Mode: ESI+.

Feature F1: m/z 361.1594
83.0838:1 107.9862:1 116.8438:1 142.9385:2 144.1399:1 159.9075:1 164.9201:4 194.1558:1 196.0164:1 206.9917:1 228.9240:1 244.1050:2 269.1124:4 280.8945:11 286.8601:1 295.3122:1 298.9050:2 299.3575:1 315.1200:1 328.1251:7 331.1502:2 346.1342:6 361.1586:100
The ion is C15H25N2O8+. This scan alone may not settle the call. tR 0.7 min.

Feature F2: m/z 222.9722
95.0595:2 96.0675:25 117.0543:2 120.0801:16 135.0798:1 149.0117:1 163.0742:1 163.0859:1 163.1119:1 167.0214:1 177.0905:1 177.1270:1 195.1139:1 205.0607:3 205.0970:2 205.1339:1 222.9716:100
Formula: undetermined. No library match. tR 1.6 min.

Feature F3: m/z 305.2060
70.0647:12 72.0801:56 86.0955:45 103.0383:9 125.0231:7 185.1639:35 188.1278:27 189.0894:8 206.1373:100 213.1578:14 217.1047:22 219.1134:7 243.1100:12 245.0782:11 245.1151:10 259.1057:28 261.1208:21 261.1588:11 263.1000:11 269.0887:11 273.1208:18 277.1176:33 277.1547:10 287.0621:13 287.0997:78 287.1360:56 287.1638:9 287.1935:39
Likely formula C14H28N2O5 ([M+H]+, ion C14H29N2O5+). tR 2.4 min.

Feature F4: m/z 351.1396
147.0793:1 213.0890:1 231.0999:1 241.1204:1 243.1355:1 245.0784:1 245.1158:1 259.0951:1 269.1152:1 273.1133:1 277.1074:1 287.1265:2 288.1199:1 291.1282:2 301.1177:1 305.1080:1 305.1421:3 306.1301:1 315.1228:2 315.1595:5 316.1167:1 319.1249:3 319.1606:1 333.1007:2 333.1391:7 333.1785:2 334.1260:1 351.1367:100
Tentative composition C14H27N2O4S2+. The call may need more than this one scan. tR 3.4 min.

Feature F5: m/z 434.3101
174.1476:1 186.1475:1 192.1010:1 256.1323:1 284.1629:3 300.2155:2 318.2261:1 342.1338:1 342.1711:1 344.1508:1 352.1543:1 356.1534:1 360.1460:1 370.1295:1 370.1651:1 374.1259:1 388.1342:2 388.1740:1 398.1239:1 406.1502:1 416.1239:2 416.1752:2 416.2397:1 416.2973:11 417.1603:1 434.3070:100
Mass differences fit H2O to 416.2973. Tentative formulas, best first: C22H44NO7+ 0.86. The first would be C22H43NO7 as [M+H]+. Under C22H44NO7+: fragments: 416.2973 C22H42NO6+, 318.2261 C16H32NO5+, 300.2155 C16H30NO4+, 192.1010 C11H14NO2+, 186.1475 C10H20NO2+, 174.1476 C9H20NO2+. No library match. tR 3.8 min.

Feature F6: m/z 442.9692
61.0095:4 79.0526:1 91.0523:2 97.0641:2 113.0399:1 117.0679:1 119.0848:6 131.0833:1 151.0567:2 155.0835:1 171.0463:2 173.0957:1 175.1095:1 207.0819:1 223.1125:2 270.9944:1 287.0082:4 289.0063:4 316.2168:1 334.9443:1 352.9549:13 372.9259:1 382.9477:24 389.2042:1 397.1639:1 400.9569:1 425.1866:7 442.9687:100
Mass differences fit C2H4O2 to 382.9477. Small ions: 119.0848 C9H11+, 97.0641 C6H9O+. Formula: undetermined. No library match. tR 5.4 min.

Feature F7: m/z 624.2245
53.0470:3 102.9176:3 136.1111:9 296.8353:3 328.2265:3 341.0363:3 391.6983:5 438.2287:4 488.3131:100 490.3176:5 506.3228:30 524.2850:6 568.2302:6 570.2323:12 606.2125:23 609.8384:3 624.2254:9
Mass differences fit H2O to 606.2125. Small ions: 136.1111 C9H14N+. Formula: undetermined. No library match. tR 6.9 min.

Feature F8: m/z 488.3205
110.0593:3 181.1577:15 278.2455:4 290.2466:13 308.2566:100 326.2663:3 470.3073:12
A weak lead: HexCer 19:2;O2, C25H45NO8, [M+H]+. tR 7.0 min.
Peak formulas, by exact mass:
- 181.1577 = C12H21O+
- 278.2455 = C18H32NO+
- 290.2466 = C19H32NO+ (loss of C6H14O7)
- 308.2566 = C19H34NO2+ (loss of C6H12O6)
- 470.3073 = C25H44NO7+ (loss of H2O)

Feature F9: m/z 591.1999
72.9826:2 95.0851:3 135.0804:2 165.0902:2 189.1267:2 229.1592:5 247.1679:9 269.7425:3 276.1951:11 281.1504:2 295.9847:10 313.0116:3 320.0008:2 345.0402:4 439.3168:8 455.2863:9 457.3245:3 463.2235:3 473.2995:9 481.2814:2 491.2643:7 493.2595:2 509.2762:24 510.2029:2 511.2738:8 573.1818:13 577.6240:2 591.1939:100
Small ions: 165.0902 C10H13O2+, 95.0851 C7H11+. Formula: undetermined. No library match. tR 7.4 min.

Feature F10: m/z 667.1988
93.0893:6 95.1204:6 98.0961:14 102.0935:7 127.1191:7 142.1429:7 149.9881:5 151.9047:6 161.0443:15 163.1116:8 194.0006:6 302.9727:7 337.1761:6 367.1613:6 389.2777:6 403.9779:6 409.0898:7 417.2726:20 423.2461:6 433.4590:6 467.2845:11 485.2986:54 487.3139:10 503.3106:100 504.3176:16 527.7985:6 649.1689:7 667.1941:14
Small ions: 161.0443 C7H5N4O+, 98.0961 C6H12N+. Formula: undetermined. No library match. tR 7.4 min.

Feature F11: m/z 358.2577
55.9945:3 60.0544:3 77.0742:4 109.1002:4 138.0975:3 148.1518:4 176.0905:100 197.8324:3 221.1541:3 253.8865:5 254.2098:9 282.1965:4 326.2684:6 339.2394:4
Tentative composition C19H36NO5+. tR 10.1 min.
Peak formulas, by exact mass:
- 176.0905 = C7H14NO4+ (loss of C12H22O)
- 254.2098 = C15H28NO2+ (loss of C4H8O3)

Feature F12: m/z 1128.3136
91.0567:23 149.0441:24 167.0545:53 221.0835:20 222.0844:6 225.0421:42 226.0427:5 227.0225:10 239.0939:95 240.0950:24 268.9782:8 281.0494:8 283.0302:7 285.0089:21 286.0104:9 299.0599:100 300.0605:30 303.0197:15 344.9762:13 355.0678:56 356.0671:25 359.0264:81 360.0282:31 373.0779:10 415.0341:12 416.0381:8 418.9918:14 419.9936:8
Reads as siloxane background ion. tR 13.8 min.

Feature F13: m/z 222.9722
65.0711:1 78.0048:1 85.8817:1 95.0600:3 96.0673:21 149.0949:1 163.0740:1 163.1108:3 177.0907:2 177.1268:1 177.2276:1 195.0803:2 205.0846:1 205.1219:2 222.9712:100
Formula: undetermined. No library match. tR 15.1 min.

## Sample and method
Source given for the study: environmental samples
Mass spectrometer: LTQ Orbitrap Elite
Study design: Coastal water and aerosol samples were collected near a sewage-polluted river mouth and at a reference site to test whether coastal water pollution transfers to air in sea spray aerosol. Non-targeted LC-MS/MS was used to find chemical links between polluted water and aerosol.
Sample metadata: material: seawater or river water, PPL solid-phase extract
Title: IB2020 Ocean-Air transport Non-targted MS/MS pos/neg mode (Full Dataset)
